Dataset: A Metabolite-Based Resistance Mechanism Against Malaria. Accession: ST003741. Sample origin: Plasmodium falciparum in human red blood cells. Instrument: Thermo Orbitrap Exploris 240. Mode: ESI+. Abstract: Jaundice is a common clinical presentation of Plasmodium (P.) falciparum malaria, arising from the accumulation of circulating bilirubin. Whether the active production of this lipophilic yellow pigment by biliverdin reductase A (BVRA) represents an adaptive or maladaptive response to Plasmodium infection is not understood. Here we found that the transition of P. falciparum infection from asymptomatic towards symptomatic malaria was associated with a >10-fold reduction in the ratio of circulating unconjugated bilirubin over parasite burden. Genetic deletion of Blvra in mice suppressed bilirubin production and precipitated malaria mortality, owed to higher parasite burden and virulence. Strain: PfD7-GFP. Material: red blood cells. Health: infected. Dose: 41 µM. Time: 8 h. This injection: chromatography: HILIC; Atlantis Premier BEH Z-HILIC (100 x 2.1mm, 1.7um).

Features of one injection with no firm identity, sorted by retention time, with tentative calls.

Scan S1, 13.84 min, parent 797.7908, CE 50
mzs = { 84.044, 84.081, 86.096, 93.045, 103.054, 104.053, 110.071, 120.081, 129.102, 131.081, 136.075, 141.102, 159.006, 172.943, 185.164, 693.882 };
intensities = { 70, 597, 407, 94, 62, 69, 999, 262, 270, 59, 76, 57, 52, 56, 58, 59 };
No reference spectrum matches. No confident formula. Low-mass fragments fit 141.102 C7H13N2O+, 136.075 C8H10NO+, 131.081 C5H11N2O2+, 129.102 C6H13N2O+, 120.081 C8H10N+, 110.071 C5H8N3+, 103.054 C8H7+, 93.045 C5H5N2+, 86.096 C5H12N+, 84.081 C5H10N+, 84.044 C4H6NO+. Commonly read as 120.081 (phenylalanine immonium), 110.071 (histidine immonium), 86.096 (leucine or isoleucine immonium), though other structures fit. The spectrum may be mixed.

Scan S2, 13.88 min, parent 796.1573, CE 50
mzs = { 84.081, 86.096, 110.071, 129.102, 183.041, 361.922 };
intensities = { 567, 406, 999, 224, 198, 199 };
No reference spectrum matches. No confident formula. Low-mass fragments fit 129.102 C6H13N2O+, 110.071 C5H8N3+, 86.096 C5H12N+, 84.081 C5H10N+. Commonly read as 110.071 (histidine immonium), 86.096 (leucine or isoleucine immonium), 84.081 (lysine or pipecolate immonium), though other structures fit. The spectrum may be mixed.

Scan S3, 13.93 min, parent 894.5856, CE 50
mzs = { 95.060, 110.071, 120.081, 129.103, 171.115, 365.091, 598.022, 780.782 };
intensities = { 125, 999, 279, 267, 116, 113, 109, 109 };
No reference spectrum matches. No confident formula. Low-mass fragments fit 120.081 C8H10N+, 110.071 C5H8N3+, 95.060 C5H7N2+. Commonly read as 120.081 (phenylalanine immonium), 110.071 (histidine immonium), though other structures fit.

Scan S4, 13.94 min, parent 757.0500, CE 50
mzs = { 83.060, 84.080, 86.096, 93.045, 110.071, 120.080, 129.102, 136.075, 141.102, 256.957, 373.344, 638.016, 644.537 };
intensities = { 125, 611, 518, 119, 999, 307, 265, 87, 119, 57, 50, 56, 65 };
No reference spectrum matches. No confident formula. Low-mass fragments fit 141.102 C7H13N2O+, 136.075 C8H10NO+, 129.102 C6H13N2O+, 120.080 C8H10N+, 110.071 C5H8N3+, 93.045 C5H5N2+, 86.096 C5H12N+, 84.080 C5H10N+, 83.060 C4H7N2+. Commonly read as 120.080 (phenylalanine immonium), 110.071 (histidine immonium), 86.096 (leucine or isoleucine immonium), though other structures fit. The spectrum may be mixed.

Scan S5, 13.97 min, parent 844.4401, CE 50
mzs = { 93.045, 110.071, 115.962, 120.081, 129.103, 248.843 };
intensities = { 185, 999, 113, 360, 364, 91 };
Tentative composition C37H58N13O10+. A better scan would help confirm this. The spectrum may be mixed.
Assigned peaks: 93.045: C5H5N2+ | 110.071: C5H8N3+ | 120.081: C8H10N+ | 129.103: C6H13N2O+

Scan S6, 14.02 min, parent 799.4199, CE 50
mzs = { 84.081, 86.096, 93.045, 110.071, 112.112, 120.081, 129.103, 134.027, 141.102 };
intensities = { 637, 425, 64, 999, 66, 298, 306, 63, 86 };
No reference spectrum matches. No confident formula. Low-mass fragments fit 141.102 C7H13N2O+, 129.103 C6H13N2O+, 120.081 C8H10N+, 112.112 C7H14N+, 110.071 C5H8N3+, 93.045 C5H5N2+, 86.096 C5H12N+, 84.081 C5H10N+. Commonly read as 120.081 (phenylalanine immonium), 110.071 (histidine immonium), 86.096 (leucine or isoleucine immonium), though other structures fit. The spectrum may be mixed.

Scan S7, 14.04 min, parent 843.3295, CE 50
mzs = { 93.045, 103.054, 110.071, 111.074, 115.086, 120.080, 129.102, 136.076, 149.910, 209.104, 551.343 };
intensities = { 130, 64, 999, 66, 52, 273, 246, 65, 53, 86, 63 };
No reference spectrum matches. No confident formula. Low-mass fragments fit 136.076 C8H10NO+, 129.102 C6H13N2O+, 120.080 C8H10N+, 115.086 C5H11N2O+, 110.071 C5H8N3+, 103.054 C8H7+, 93.045 C5H5N2+. Commonly read as 120.080 (phenylalanine immonium), 110.071 (histidine immonium), though other structures fit. The spectrum may be mixed.

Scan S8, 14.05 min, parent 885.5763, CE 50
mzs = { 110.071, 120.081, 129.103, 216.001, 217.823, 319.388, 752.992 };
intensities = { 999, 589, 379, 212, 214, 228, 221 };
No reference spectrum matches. No confident formula. Low-mass fragments fit 129.103 C6H13N2O+, 120.081 C8H10N+, 110.071 C5H8N3+. Commonly read as 120.081 (phenylalanine immonium), 110.071 (histidine immonium), though other structures fit.

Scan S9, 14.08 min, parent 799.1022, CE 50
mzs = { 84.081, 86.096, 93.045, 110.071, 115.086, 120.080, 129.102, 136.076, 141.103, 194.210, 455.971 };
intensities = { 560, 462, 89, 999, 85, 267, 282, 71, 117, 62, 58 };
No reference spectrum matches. No confident formula. Low-mass fragments fit 141.103 C7H13N2O+, 129.102 C6H13N2O+, 120.080 C8H10N+, 115.086 C5H11N2O+, 110.071 C5H8N3+, 93.045 C5H5N2+, 86.096 C5H12N+, 84.081 C5H10N+. Commonly read as 120.080 (phenylalanine immonium), 110.071 (histidine immonium), 86.096 (leucine or isoleucine immonium), though other structures fit. The spectrum may be mixed.

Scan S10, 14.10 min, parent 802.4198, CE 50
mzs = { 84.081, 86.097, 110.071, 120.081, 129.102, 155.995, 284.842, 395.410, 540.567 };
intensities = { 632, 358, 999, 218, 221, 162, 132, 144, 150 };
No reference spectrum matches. No confident formula. Low-mass fragments fit 129.102 C6H13N2O+, 120.081 C8H10N+, 110.071 C5H8N3+, 86.097 C5H12N+, 84.081 C5H10N+. Commonly read as 120.081 (phenylalanine immonium), 110.071 (histidine immonium), 86.097 (leucine or isoleucine immonium), though other structures fit.

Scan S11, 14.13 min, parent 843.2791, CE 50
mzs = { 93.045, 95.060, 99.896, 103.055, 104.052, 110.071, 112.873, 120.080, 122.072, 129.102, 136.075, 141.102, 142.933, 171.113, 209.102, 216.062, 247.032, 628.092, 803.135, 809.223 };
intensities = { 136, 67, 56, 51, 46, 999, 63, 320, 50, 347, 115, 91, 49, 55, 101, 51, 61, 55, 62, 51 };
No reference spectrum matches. No confident formula. Low-mass fragments fit 171.113 C8H15N2O2+, 141.102 C7H13N2O+, 136.075 C8H10NO+, 129.102 C6H13N2O+, 120.080 C8H10N+, 110.071 C5H8N3+, 95.060 C5H7N2+, 93.045 C5H5N2+. Commonly read as 120.080 (phenylalanine immonium), 110.071 (histidine immonium), though other structures fit.

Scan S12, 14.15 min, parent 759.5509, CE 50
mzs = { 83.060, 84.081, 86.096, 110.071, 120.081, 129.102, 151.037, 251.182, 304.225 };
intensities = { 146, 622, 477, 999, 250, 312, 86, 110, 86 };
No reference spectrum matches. No confident formula. Low-mass fragments fit 129.102 C6H13N2O+, 120.081 C8H10N+, 110.071 C5H8N3+, 86.096 C5H12N+, 84.081 C5H10N+, 83.060 C4H7N2+. Commonly read as 120.081 (phenylalanine immonium), 110.071 (histidine immonium), 86.096 (leucine or isoleucine immonium), though other structures fit. The spectrum may be mixed.

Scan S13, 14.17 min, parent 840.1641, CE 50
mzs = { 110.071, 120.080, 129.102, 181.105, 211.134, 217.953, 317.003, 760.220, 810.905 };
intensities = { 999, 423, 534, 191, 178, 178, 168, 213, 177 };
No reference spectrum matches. No confident formula. Low-mass fragments fit 129.102 C6H13N2O+, 120.080 C8H10N+, 110.071 C5H8N3+. Commonly read as 120.080 (phenylalanine immonium), 110.071 (histidine immonium), though other structures fit. The spectrum may be mixed.

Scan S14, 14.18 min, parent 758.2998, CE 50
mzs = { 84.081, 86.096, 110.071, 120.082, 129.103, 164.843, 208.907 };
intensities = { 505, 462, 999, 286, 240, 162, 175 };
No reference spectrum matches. No confident formula. Low-mass fragments fit 110.071 C5H8N3+, 86.096 C5H12N+, 84.081 C5H10N+. Commonly read as 110.071 (histidine immonium), 86.096 (leucine or isoleucine immonium), 84.081 (lysine or pipecolate immonium), though other structures fit. The spectrum may be mixed.

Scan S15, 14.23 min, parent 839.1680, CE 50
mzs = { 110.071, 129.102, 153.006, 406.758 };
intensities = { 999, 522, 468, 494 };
Tentative composition C25H43N7O17P3S+. What was isolated is the M+1 isotope of that ion. The spectrum may be mixed.
